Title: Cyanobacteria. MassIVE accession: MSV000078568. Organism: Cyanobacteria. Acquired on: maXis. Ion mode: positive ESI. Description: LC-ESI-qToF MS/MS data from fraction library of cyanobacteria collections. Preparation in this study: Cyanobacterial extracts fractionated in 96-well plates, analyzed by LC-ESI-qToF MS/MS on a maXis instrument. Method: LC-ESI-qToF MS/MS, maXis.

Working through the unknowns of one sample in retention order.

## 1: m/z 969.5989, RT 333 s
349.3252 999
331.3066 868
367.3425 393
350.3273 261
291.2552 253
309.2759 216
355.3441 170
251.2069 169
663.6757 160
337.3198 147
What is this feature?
Best ion formula, uncertain: C50H81N8O11+. A better scan would help confirm this.

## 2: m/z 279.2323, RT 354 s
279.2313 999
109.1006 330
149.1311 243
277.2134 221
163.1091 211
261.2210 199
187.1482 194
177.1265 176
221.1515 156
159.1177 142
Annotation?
Precursor loses H2O to 261.2210. Peaks explained: 261.2210 C18H29O+, 149.1311 C11H17+, 109.1006 C8H13+. The ion is C18H31O2+.

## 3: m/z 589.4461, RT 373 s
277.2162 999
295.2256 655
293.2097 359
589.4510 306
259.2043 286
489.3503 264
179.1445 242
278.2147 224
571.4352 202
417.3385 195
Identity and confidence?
Precursor loses H2O to 571.4352. Fragment formulas: 295.2256 C18H31O3+, 293.2097 C18H29O3+, 277.2162 C18H29O2+. Best ion formula, uncertain: C36H61O6+.

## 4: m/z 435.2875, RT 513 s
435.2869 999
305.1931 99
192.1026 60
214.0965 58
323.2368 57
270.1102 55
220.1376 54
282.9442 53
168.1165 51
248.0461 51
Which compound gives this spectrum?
Best ion formula, uncertain: C24H44KO4+. Another ion of the same compound would help confirm this.
